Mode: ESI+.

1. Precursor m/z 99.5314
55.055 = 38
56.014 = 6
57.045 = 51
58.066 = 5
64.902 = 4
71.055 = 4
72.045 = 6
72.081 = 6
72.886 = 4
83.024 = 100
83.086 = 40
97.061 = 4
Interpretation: No formula scored well. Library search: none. It comes off at 697 s.

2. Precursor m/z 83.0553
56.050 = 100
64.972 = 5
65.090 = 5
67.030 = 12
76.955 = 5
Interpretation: No formula scored well. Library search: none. It comes off at 698 s.

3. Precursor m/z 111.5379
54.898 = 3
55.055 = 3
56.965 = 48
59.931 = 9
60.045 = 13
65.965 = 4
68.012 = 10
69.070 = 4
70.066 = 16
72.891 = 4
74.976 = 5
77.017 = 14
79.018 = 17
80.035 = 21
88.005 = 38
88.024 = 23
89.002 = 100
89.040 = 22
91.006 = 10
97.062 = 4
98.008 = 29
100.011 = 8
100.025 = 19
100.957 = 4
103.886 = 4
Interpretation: No formula scored well. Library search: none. It comes off at 705 s.

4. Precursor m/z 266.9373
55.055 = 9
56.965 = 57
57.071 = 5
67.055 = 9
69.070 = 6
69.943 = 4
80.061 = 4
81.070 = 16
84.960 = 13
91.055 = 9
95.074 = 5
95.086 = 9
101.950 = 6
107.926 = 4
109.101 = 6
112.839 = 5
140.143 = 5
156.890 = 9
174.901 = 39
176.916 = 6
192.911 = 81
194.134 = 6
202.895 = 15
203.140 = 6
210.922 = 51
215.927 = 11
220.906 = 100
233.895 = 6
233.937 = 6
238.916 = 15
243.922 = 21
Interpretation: Reads as inorganic or metal-containing ion. It comes off at 708 s.

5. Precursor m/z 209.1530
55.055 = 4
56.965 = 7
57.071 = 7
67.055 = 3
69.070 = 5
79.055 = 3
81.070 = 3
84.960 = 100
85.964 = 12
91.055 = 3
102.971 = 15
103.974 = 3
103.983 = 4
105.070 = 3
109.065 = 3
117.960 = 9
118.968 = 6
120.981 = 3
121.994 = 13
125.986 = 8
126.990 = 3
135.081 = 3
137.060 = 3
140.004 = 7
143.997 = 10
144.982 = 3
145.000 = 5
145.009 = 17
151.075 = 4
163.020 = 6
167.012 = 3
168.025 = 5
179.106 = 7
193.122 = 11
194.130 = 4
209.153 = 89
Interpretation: Best ion formula, uncertain: C13H21O2+. Some main peaks are unassigned, so the spectrum may be mixed. It comes off at 708 s.

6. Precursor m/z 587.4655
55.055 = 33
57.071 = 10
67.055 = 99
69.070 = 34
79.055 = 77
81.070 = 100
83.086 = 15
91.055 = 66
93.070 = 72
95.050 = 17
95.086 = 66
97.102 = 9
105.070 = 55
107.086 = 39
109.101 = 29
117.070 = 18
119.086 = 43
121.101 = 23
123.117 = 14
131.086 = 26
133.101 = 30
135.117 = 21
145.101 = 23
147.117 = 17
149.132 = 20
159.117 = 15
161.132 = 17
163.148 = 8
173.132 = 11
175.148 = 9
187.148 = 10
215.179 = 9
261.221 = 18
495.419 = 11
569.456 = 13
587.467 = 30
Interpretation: Best ion formula, uncertain: C37H63O5+. It comes off at 712 s.
Assigned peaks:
- 587.467 C37H63O5+ (precursor)
- 569.456 C37H61O4+ loss of H2O
- 261.221 C18H29O+
- 215.179 C16H23+
- 187.148 C14H19+
- 175.148 C13H19+
- 173.132 C13H17+
- 163.148 C12H19+
- 161.132 C12H17+
- 159.117 C12H15+
- 149.132 C11H17+
- 147.117 C11H15+
- 145.101 C11H13+
- 135.117 C10H15+
- 133.101 C10H13+
- 131.086 C10H11+
- 123.117 C9H15+
- 121.101 C9H13+
- 119.086 C9H11+
- 117.070 C9H9+
- 109.101 C8H13+
- 107.086 C8H11+
- 105.070 C8H9+
- 97.102 C7H13+
- 95.086 C7H11+
- 95.050 C6H7O+
- 93.070 C7H9+
- 91.055 C7H7+
- 83.086 C6H11+
- 81.070 C6H9+
- 79.055 C6H7+
- 69.070 C5H9+
- 67.055 C5H7+
- 57.071 C4H9+
- 55.055 C4H7+

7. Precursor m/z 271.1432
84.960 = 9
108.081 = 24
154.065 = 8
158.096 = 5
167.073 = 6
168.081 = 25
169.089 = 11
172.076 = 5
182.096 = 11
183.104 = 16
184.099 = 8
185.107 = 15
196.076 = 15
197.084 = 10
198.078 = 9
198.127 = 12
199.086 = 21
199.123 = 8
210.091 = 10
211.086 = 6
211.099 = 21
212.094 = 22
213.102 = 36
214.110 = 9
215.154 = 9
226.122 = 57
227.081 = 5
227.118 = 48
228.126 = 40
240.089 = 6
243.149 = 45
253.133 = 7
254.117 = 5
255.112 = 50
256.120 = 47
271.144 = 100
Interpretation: Likely formula C16H18N2O2 ([M+H]+, ion C16H19N2O2+). It comes off at 715 s.
Assigned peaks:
- 271.144 C16H19N2O2+ (precursor)
- 253.133 C16H17N2O+ loss of H2O
- 243.149 C15H19N2O+ loss of CO
- 228.126 C14H16N2O+•
- 227.118 C14H15N2O+ loss of C2H4O
- 227.081 C13H11N2O2+ loss of C3H8
- 226.122 C15H16NO+ loss of CH3NO
- 215.154 C14H19N2+ loss of C2O2
- 214.110 C13H14N2O+•
- 213.102 C13H13N2O+ loss of C3H6O
- 211.099 C14H13NO+•
- 211.086 C13H11N2O+ loss of C3H8O
- 210.091 C14H12NO+ loss of C2H7NO
- 199.123 C13H15N2+ loss of C3H4O2
- 199.086 C12H11N2O+ loss of C4H8O
- 198.127 C14H16N+ loss of C2H3NO2
- 198.078 C12H10N2O+•
- 197.084 C13H11NO+•
- 196.076 C13H10NO+ loss of C3H9NO
- 185.107 C12H13N2+ loss of C4H6O2
- 184.099 C12H12N2+•
- 183.104 C13H13N+•
- 182.096 C13H12N+ loss of C3H7NO2
- 172.076 C11H10NO+ loss of C5H9NO
- 169.089 C12H11N+•
- 168.081 C12H10N+
- 167.073 C12H9N+•
- 158.096 C11H12N+
- 154.065 C11H8N+
- 108.081 C7H10N+

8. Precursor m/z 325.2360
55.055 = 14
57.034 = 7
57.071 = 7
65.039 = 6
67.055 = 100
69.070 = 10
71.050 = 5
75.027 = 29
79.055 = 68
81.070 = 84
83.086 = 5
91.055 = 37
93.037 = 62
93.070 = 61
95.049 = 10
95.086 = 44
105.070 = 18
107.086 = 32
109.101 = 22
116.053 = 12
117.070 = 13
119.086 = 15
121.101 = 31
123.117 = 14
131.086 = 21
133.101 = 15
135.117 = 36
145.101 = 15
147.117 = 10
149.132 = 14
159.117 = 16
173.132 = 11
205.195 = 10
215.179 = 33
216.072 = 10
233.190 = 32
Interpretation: Likely the lipid MG 16:3 (C19H32O4, [M+H]+). It comes off at 718 s.
Assigned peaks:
- 233.190 C16H25O+ loss of C3H8O3
- 215.179 C16H23+
- 205.195 C15H25+
- 173.132 C13H17+
- 159.117 C12H15+
- 149.132 C11H17+
- 147.117 C11H15+
- 145.101 C11H13+
- 135.117 C10H15+
- 133.101 C10H13+
- 131.086 C10H11+
- 123.117 C9H15+
- 121.101 C9H13+
- 119.086 C9H11+
- 117.070 C9H9+
- 109.101 C8H13+
- 107.086 C8H11+
- 105.070 C8H9+
- 95.086 C7H11+
- 95.049 C6H7O+
- 93.070 C7H9+
- 91.055 C7H7+
- 83.086 C6H11+
- 81.070 C6H9+
- 79.055 C6H7+
- 71.050 C4H7O+
- 69.070 C5H9+
- 67.055 C5H7+
- 65.039 C5H5+
- 57.071 C4H9+
- 57.034 C3H5O+
- 55.055 C4H7+

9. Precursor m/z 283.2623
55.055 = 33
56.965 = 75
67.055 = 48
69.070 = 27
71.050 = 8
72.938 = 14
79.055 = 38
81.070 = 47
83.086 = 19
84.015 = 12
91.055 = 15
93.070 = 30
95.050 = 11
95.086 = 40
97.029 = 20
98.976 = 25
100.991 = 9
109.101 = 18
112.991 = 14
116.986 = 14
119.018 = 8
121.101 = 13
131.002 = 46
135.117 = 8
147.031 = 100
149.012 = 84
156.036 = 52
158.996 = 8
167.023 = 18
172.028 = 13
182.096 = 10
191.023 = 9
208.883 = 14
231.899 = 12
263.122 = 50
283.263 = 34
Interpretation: Likely formula C18H34O2 ([M+H]+, ion C18H35O2+). Some main peaks are unassigned, so the spectrum may be mixed. It comes off at 721 s.

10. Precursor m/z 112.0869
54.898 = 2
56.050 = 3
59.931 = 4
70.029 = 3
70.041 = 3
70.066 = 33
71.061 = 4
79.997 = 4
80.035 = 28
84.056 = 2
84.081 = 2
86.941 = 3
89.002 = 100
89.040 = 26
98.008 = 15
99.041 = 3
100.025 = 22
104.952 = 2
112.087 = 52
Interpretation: Best ion formula, uncertain: C5H10N3+. The call may need more than this one scan. Some main peaks are unassigned, so the spectrum may be mixed. It comes off at 723 s.

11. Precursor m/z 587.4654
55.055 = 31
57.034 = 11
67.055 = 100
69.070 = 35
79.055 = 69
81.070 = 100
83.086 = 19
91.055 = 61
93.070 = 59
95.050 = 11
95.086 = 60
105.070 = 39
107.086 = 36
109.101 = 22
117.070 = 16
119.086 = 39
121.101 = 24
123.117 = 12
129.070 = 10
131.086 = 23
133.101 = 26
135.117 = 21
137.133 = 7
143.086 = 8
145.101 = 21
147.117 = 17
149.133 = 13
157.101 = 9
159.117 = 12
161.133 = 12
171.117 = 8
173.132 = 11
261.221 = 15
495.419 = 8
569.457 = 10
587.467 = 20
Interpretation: Best ion formula, uncertain: C37H63O5+. It comes off at 735 s.
Assigned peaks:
- 587.467 C37H63O5+ (precursor)
- 569.457 C37H61O4+ loss of H2O
- 495.419 C34H55O2+ loss of C3H8O3
- 173.132 C13H17+
- 171.117 C13H15+
- 161.133 C12H17+
- 159.117 C12H15+
- 157.101 C12H13+
- 149.133 C11H17+
- 147.117 C11H15+
- 145.101 C11H13+
- 143.086 C11H11+
- 137.133 C10H17+
- 135.117 C10H15+
- 133.101 C10H13+
- 131.086 C10H11+
- 129.070 C10H9+
- 123.117 C9H15+
- 121.101 C9H13+
- 119.086 C9H11+
- 117.070 C9H9+
- 109.101 C8H13+
- 107.086 C8H11+
- 105.070 C8H9+
- 95.086 C7H11+
- 95.050 C6H7O+
- 93.070 C7H9+
- 91.055 C7H7+
- 83.086 C6H11+
- 81.070 C6H9+
- 79.055 C6H7+
- 69.070 C5H9+
- 67.055 C5H7+
- 57.034 C3H5O+
- 55.055 C4H7+

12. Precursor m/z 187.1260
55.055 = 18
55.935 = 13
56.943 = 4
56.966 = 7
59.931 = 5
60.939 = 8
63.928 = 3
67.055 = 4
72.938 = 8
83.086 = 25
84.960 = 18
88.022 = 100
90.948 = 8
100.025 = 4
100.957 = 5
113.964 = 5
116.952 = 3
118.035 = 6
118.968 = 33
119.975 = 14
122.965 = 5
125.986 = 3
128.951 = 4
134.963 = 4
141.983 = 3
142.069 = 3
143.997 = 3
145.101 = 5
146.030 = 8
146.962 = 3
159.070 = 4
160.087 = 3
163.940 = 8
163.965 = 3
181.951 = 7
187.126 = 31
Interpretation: Best ion formula, uncertain: C9H19N2S+. The call may need more than this one scan. It comes off at 736 s.
Ranked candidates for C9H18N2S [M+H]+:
- 3-cyclohexyl-1,1-dimethylthiourea, CN(C)C(=S)NC1CCCCC1, p=0.41
- none of these, p=0.59
Assigned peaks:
- 187.126 C9H19N2S+ (precursor)
- 88.022 C3H6NS+ loss of C6H13N
- 83.086 C6H11+
- 67.055 C5H7+
- 55.055 C4H7+

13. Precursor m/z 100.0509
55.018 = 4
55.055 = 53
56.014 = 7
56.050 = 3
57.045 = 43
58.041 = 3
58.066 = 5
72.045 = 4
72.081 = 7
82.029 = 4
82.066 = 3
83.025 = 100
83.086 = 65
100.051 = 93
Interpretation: Precursor loses NH3 to 83.025, HNCO to 57.045. By mass alone: 83.025 C3H3N2O+, 57.045 C2H5N2+, 56.014 C2H2NO+, 55.055 C4H7+. No formula scored well. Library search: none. It comes off at 740 s.

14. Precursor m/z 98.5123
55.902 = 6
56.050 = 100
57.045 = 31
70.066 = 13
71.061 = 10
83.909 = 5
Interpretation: No formula scored well. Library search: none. It comes off at 742 s.

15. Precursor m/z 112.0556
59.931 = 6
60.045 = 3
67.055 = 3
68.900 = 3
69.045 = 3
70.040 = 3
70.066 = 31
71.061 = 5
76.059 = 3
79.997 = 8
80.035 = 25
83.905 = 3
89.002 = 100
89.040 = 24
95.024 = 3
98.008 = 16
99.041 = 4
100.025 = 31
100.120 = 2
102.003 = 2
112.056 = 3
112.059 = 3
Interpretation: No formula scored well. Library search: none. It comes off at 746 s.

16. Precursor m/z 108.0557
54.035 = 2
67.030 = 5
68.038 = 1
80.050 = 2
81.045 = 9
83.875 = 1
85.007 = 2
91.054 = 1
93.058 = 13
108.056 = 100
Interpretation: Best ion formula, uncertain: C5H6N3+. It comes off at 749 s.

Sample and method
Source: Arabidopsis thaliana
MS platform: Q Exactive
Study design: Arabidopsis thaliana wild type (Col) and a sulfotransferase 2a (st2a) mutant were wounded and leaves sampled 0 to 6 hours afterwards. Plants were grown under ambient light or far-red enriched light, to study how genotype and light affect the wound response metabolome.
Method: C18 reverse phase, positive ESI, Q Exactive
Treatment: wounding
Extract: methanol-water (1:1)
Genotype: wild type (Col)
Time: 0 h after wounding
Setting: ambient light
Material: leaves
Title: Athaliana WT mutant 0-6h positive mode
